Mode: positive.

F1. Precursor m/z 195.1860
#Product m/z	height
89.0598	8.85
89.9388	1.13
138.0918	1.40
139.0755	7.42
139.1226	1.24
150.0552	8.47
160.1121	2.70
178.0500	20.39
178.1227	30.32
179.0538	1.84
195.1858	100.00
No formula scored well. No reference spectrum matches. Observed at 3.6 min.

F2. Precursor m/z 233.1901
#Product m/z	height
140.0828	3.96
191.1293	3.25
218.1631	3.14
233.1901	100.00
Tentative composition C16H25O+. Observed at 3.4 min.

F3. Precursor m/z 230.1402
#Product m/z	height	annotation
82.9228	1.67
124.0869	3.83	C6H10N3+
148.0869	3.10	C8H10N3+ (loss of C4H6N2)
189.1137	2.53	C10H13N4+ (loss of C2H3N)
230.1400	100.00	C12H16N5+ precursor
Tentative composition C12H16N5+. Estimated probability 0.79. Observed at 3.3 min.

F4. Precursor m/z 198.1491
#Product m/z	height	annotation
85.1014	4.33	C6H13+
93.0698	5.85	C7H9+
98.0966	8.06	C6H12N+
100.0758	8.48	C5H10NO+ (loss of C6H10O)
101.0601	18.99	C5H9O2+ (loss of C6H11N)
121.0015	5.18
121.1013	9.52	C9H13+ (loss of C2H7NO2)
122.0965	7.45	C8H12N+ (loss of C3H8O2)
123.0804	100.00	C8H11O+ (loss of C3H9NO)
124.0839	4.60
140.0709	22.31	C7H10NO2+ (loss of C4H10)
141.0742	6.03
141.0912	18.86	C8H13O2+ (loss of C3H7N)
152.2006	4.95
158.1908	33.30
173.0307	4.57
181.1221	18.29	C11H17O2+ (loss of NH3)
184.7738	4.67
198.1488	42.94	C11H20NO2+ precursor
Ion C11H20NO2+, likely [M+H]+ of C11H19NO2; structure open. Estimated probability 0.85. Observed at 3.6 min.

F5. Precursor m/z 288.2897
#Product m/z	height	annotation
77.0291	3.68
88.0757	16.96	C4H10NO+
95.0852	3.71	C7H11+
106.0862	26.10	C4H12NO2+
168.0381	3.98
288.2894	100.00	C17H38NO2+ precursor
Composition C17H38NO2+; not identified further. Estimated probability 1.00. Observed at 3.6 min.
Chance of each structure for C17H34O2 [M+NH4]+: Methyl hexadecanoate, CCCCCCCCCCCCCCCC(=O)OC 0.30; FA 17:0, CCCCCCCCCCCCCCCCC(=O)O 0.14; not listed 0.56

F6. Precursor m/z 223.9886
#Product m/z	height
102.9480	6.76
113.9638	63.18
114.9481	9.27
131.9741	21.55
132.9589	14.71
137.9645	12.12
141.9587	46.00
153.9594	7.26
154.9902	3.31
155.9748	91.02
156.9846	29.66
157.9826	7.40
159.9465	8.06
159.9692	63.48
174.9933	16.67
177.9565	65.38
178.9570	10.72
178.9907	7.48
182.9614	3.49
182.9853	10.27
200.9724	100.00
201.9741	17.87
Likely inorganic or metal-containing ion. Estimated probability 0.80. Observed at 3.2 min.

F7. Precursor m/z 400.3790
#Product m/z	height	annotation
311.2936	100.00	C20H39O2+ (loss of C4H11NO)
312.2974	25.98
400.3789	37.26	C24H50NO3+ precursor
Tentatively 2-hydroxyethyl-dimethyl-(2-octadecanoyloxyethyl)azanium, CCCCCCCCCCCCCCCCCC(=O)OCC[N+](C)(C)CCO or a related isomer (C24H50NO3, [M]+). Estimated probability 0.59. Observed at 3.6 min.
Chance of each structure for C24H50NO3 [M]+: 2-hydroxyethyl-dimethyl-(2-octadecanoyloxyethyl)azanium, CCCCCCCCCCCCCCCCCC(=O)OCC[N+](C)(C)CCO 0.59; not listed 0.41

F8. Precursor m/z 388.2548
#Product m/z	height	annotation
76.9886	3.69
89.0598	100.00	C4H9O2+
92.0739	4.03
133.0861	63.43	C6H13O3+
146.1941	3.71
177.1122	27.91	C8H17O4+
269.7006	4.44
371.2274	28.05	C16H35O9+ (loss of NH3)
372.2349	5.48
[M+NH4]+ of C16H34O9, probably Octaethylene glycol, OCCOCCOCCOCCOCCOCCOCCOCCO. Class: Organooxygen compounds. Estimated probability 0.70. Observed at 3.1 min.
Chance of each structure for C16H34O9 [M+NH4]+: Octaethylene glycol, OCCOCCOCCOCCOCCOCCOCCOCCO 0.70; not listed 0.30

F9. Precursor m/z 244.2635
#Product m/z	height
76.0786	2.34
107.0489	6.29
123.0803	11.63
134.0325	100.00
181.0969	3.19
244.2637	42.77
Tentative composition C15H34NO+. Much of the strong signal is not assigned to this ion. Observed at 3.6 min.

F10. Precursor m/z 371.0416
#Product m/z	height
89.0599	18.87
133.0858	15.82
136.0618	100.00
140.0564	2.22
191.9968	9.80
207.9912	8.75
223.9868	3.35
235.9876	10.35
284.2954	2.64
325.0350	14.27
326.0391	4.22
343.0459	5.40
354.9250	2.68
Neutral losses: CH2O2 to 325.0350. Low-mass fragments fit 136.0618 C5H6N5+, 133.0858 C6H13O3+, 89.0599 C4H9O2+. No formula scored well. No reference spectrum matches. Observed at 2.9 min.

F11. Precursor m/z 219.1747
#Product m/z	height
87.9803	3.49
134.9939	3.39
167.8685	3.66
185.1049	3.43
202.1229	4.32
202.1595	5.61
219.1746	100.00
Tentative composition C15H23O+. A better scan would help confirm this. Observed at 3.3 min.

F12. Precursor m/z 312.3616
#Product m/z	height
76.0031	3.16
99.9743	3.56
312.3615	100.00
Tentative composition C21H46N+. A better scan would help confirm this. Observed at 3.4 min.

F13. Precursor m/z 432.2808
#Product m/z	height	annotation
87.0442	5.29	C4H7O2+
89.0598	100.00	C4H9O2+
90.0634	4.07
133.0859	70.36	C6H13O3+
134.0894	5.75
177.1121	19.95	C8H17O4+
221.1387	2.34
327.1994	2.11
415.2538	21.48	C18H39O10+ (loss of NH3)
416.2579	6.05
[M+NH4]+ of C18H38O10, probably Nonaethylene glycol, OCCOCCOCCOCCOCCOCCOCCOCCOCCO. Class: Organooxygen compounds. Estimated probability 0.88. Observed at 3.2 min.
Chance of each structure for C18H38O10 [M+NH4]+: Nonaethylene glycol, OCCOCCOCCOCCOCCOCCOCCOCCOCCO 0.88; not listed 0.12

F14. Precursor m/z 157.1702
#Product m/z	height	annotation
86.0965	2.60	C5H12N+ (loss of C4H9N)
88.1119	6.00	C5H14N+ (loss of C4H7N)
98.0602	1.52
101.1073	9.63	C5H13N2+ (loss of C4H8)
112.1121	7.29	C7H14N+ (loss of C2H7N)
116.0705	1.38
140.0711	1.40
157.1701	100.00	C9H21N2+ precursor
Ion C9H21N2+, likely [M+H]+ of C9H20N2; structure open. Class: Organonitrogen compounds. Estimated probability 0.81. Observed at 3.6 min.

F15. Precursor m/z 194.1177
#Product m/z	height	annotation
89.0598	47.27
107.0607	3.79
133.0856	6.35
135.0437	26.15	C8H7O2+ (loss of C3H9N)
136.0473	6.37
149.0600	6.80	C9H9O2+ (loss of C2H7N)
149.0712	5.48
150.0552	18.95	C8H8NO2+ (loss of C3H8)
172.0830	3.69
176.1073	19.29	C11H14NO+ (loss of H2O)
178.0498	67.38
194.1171	100.00	C11H16NO2+ precursor
Ion C11H16NO2+, likely [M+H]+ of C11H15NO2; structure open. A better scan would help confirm this. Estimated probability 0.86. Observed at 3.2 min.

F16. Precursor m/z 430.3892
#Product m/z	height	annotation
87.9266	2.42
100.0048	2.72
108.9148	3.17
311.2937	100.00	C20H39O2+
312.2977	31.20
398.3548	3.58
430.3893	30.40	C25H52NO4+ precursor
Tentative composition C25H52NO4+. Estimated probability 0.83. Observed at 3.6 min.

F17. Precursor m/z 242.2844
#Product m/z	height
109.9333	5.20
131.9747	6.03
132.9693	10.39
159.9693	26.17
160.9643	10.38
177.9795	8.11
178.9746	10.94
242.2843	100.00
Likely inorganic or metal-containing ion. Estimated probability 0.80. Observed at 3.2 min.

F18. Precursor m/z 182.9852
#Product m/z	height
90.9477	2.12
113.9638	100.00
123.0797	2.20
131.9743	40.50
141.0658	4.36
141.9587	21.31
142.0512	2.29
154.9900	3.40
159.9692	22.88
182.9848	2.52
Likely inorganic or metal-containing ion. Estimated probability 0.80. Observed at 3.0 min.

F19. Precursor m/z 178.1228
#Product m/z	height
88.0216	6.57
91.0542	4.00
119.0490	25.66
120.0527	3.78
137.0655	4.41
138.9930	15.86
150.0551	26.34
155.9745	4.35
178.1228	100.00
Composition C11H16NO+; not identified further. Observed at 3.2 min.

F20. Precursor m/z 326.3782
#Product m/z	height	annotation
178.0647	2.72
186.2219	11.13	C12H28N+
206.2498	2.77
326.3778	100.00	C22H48N+ precursor
[M]+ of C22H48N; probably Didecyl-dimethylammonium, CCCCCCCCCC[N+](C)(C)CCCCCCCCCC or a near isomer. Class: Organonitrogen compounds. Estimated probability 0.84. Observed at 3.3 min.
Chance of each structure for C22H48N [M]+: Didecyl-dimethylammonium, CCCCCCCCCC[N+](C)(C)CCCCCCCCCC 0.84; not listed 0.16

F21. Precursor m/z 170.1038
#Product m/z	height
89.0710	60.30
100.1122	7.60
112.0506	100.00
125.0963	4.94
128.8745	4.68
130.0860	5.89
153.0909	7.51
Low-mass fragments fit 130.0860 C6H12NO2+, 112.0506 C4H6N3O+, 100.1122 C6H14N+, 89.0710 C3H9N2O+. Candidate ion formulas, none certain: C6H12N5O+ (score 0.37, explains 59%). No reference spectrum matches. Observed at 3.5 min.

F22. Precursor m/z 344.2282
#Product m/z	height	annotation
89.0598	100.00	C4H9O2+
133.0861	70.61	C6H13O3+
156.2053	5.61
167.1457	5.02
177.1130	4.93	C8H17O4+
327.2008	30.37	C14H31O8+ (loss of NH3)
329.7699	4.91
Tentatively heptaethylene glycol, OCCOCCOCCOCCOCCOCCOCCO (C14H30O8, [M+NH4]+). Class: Organooxygen compounds. Estimated probability 0.66. Observed at 3.2 min.
Chance of each structure for C14H30O8 [M+NH4]+: heptaethylene glycol, OCCOCCOCCOCCOCCOCCOCCO 0.66; not listed 0.34

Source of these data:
Mass spectrometer: Q Exactive
This injection: method: HILIC positive DDA Q Exactive; run type: pooled QC
Title: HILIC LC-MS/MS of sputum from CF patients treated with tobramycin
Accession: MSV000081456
